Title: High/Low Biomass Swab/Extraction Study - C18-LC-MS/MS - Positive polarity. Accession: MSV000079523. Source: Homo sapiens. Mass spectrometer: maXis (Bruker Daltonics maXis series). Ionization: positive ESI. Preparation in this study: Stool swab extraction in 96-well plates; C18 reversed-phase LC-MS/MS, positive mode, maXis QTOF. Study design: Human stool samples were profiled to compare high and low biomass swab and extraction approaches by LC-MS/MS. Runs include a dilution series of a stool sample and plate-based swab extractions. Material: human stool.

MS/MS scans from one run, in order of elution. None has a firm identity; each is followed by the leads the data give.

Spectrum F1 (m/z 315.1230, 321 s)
strong (>30%): 149.061 [C9H9O2+ loss of C9H10O3]
medium (5-30%): 85.098 86.916 105.031 106.040 107.085 [C8H11+] 111.122 121.059 125.098 127.110 143.099 143.997 149.107 150.064 155.104 163.144 165.131 179.106 [C11H15O2+ loss of C7H4O3] 181.065 [C13H9O+ loss of C5H10O4] 184.101 186.213 197.054 200.975 201.082 228.998 237.043 252.125 255.222 257.099 271.196 275.082 276.123 277.208 279.242 295.225 313.118
ID: Tentative composition C18H19O5+.
Candidates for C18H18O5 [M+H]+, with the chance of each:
Diethylene glycol dibenzoate, O=C(OCCOCCOC(=O)c1ccccc1)c1ccccc1 (31%)
not listed (69%)

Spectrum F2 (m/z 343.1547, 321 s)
strong (>30%): 105.034 [C7H5O+] 163.076 [C10H11O2+ loss of C10H12O3]
medium (5-30%): 90.983 95.086 [C7H11+] 99.081 [C6H11O+] 109.105 122.105 129.092 [C7H13O2+] 129.144 136.118 145.099 148.867 158.989 162.814 163.109 164.080 171.104 172.093 189.109 190.119 191.041 206.946 213.129 [C15H17O+ loss of C5H6O4] 223.103 226.218 227.135 245.067 247.208 263.079 279.234 286.177 291.098 311.200 314.203 317.719 322.143
ID: Likely Di(propylene glycol) dibenzoate, CC(COCC(C)OC(=O)c1ccccc1)OC(=O)c1ccccc1 or a close isomer (C20H22O5, [M+H]+).
Candidates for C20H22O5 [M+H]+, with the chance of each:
Di(propylene glycol) dibenzoate, CC(COCC(C)OC(=O)c1ccccc1)OC(=O)c1ccccc1 (40%)
2-(2-benzoyloxypropoxy)propyl benzoate, CC(COC(=O)c1ccccc1)OCC(C)OC(=O)c1ccccc1 (22%)
3-(3-benzoyloxypropoxy)propyl benzoate, O=C(OCCCOCCCOC(=O)c1ccccc1)c1ccccc1 (11%)
not listed (27%)

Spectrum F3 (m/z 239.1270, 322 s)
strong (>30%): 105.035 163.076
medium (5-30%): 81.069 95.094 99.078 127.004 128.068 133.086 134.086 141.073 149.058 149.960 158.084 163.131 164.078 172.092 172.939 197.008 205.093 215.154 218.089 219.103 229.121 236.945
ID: The ion is C13H19O4+. This scan alone may not settle the call. Much of the strong signal is not assigned to this ion.

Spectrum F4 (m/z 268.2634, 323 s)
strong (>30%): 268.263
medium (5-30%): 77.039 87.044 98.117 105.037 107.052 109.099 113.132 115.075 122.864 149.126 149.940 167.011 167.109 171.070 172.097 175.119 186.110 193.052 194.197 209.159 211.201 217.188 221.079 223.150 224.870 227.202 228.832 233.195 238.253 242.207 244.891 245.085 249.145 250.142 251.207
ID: Tentative composition C17H34NO+. This scan alone may not settle the call. Much of the strong signal is not assigned to this ion.

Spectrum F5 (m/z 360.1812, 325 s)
strong (>30%): 105.029 163.074 [C10H11O2+ loss of C10H15NO3]
medium (5-30%): 121.026 123.115 155.106 [C9H15O2+] 160.010 161.096 [C11H13O+ loss of C9H13NO4] 164.084 177.055 [C10H9O3+ loss of C10H17NO2] 179.066 184.130 185.053 187.145 203.127 [C10H19O4+ loss of C10H7NO] 214.145 [C11H20NO3+ loss of C9H6O2] 220.110 227.164 230.927 233.061 240.095 243.136 259.043 263.204 272.923 275.072 281.217 307.224 313.208 323.220 325.204 326.237 327.168 332.131 338.235 339.172 358.310
ID: Tentative composition C20H26NO5+.

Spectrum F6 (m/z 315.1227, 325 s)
strong (>30%): 149.060 [C9H9O2+ loss of C9H10O3]
medium (5-30%): 105.034 [C7H5O+] 105.115 106.048 119.081 141.089 145.902 150.064 151.057 151.104 163.068 175.087 185.110 195.099 211.107 247.083 266.105 268.260 277.104 277.214 279.239 280.058 281.203 291.003 296.226 297.181 299.137 313.322
weak (<5%): 105.066 195.138 214.990 249.225 269.313 278.214 286.109 313.177
ID: Tentatively Diethylene glycol dibenzoate, O=C(OCCOCCOC(=O)c1ccccc1)c1ccccc1 (C18H18O5, [M+H]+).
Candidates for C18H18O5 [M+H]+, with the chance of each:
Diethylene glycol dibenzoate, O=C(OCCOCCOC(=O)c1ccccc1)c1ccccc1 (54%)
not listed (46%)

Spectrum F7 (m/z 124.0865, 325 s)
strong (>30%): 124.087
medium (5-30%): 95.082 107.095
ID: The ion is C6H10N3+. This scan alone may not settle the call.

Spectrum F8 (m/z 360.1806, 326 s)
strong (>30%): 163.075 [C10H11O2+ loss of C10H15NO3]
medium (5-30%): 95.084 [C7H11+] 97.099 105.035 [C7H5O+] 106.036 111.084 113.098 130.101 133.174 143.966 147.084 157.059 163.106 164.078 165.113 [C7H17O4+ loss of C13H9NO] 166.095 173.138 179.077 183.106 188.111 191.106 [C12H15O2+ loss of C8H11NO3] 194.913 217.132 246.137 259.082 260.123 260.149 [C12H22NO5+ loss of C8H4] 293.204 300.091 301.108 [C17H17O5+ loss of C3H9N] 316.896 321.158 326.255 341.284 350.703 358.216
ID: Tentative composition C20H26NO5+.

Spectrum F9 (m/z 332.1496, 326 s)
strong (>30%): 149.059 [C9H9O2+ loss of C9H13NO3]
medium (5-30%): 95.109 105.034 [C7H5O+] 106.032 107.083 125.098 [C8H13O+] 126.100 127.924 137.070 141.089 146.111 148.987 149.983 150.063 161.131 [C12H17+ loss of C6H5NO5] 165.067 169.086 [C9H13O3+ loss of C9H9NO2] 173.114 177.126 [C12H17O+ loss of C6H5NO4] 182.047 187.112 [C13H15O+ loss of C5H7NO4] 189.116 193.168 195.140 204.965 212.131 247.064 271.159 277.225 278.221 279.236 309.137 311.213 313.230 315.182 330.199
ID: Tentative composition C18H22NO5+.

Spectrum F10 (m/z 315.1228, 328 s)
strong (>30%): 149.061 [C9H9O2+ loss of C9H10O3]
medium (5-30%): 99.995 105.034 [C7H5O+] 105.068 106.034 122.103 150.064 163.075 [C10H11O2+ loss of C8H8O3] 166.029 173.123 174.097 182.123 186.118 198.040 198.186 209.980 224.084 239.237 261.225 263.240 268.264 269.268 271.088 272.186 275.116 277.221 278.232 279.232 279.287 281.212 284.142 295.180 297.281 302.684 307.176 313.318
ID: Tentatively Diethylene glycol dibenzoate, O=C(OCCOCCOC(=O)c1ccccc1)c1ccccc1 or a related isomer (C18H18O5, [M+H]+).
Candidates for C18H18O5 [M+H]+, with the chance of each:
Diethylene glycol dibenzoate, O=C(OCCOCCOC(=O)c1ccccc1)c1ccccc1 (43%)
not listed (57%)

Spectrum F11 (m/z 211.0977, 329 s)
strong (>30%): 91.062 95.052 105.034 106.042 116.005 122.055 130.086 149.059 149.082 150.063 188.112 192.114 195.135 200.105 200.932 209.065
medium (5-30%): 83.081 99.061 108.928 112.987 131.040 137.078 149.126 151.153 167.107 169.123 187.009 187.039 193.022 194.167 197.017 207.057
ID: Tentative composition C11H15O4+. Much of the strong signal is not assigned to this ion.

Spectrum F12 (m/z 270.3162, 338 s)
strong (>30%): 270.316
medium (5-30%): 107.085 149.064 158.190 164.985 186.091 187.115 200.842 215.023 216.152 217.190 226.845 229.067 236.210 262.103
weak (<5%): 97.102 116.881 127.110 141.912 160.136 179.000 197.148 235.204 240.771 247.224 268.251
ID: Tentative composition C18H40N+.

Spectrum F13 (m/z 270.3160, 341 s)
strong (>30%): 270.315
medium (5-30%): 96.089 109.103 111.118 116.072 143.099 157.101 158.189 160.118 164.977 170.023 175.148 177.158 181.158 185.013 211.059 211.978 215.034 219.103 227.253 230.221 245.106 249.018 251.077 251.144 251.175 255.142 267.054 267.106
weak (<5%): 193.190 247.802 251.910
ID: Tentative composition C18H40N+.

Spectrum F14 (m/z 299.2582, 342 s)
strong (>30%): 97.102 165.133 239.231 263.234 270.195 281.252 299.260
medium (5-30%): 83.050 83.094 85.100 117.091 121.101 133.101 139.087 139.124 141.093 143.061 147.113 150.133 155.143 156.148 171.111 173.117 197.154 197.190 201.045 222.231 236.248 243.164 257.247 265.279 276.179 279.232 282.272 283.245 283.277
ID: Tentative composition C18H35O3+. Much of the strong signal is not assigned to this ion.

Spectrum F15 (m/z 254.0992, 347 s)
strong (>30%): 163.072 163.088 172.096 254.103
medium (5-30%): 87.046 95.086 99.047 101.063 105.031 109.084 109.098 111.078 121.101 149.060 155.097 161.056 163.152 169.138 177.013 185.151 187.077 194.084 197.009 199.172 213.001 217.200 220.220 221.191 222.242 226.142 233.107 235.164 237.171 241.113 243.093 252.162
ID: Low-mass fragments fit 95.086 C7H11+, 87.046 C4H7O2+.

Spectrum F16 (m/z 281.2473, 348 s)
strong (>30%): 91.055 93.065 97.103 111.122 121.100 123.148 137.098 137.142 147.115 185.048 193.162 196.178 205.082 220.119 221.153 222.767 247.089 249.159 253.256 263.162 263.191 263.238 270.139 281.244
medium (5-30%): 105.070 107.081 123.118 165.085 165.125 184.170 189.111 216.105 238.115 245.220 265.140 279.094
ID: Tentative composition C18H33O2+. Much of the strong signal is not assigned to this ion.
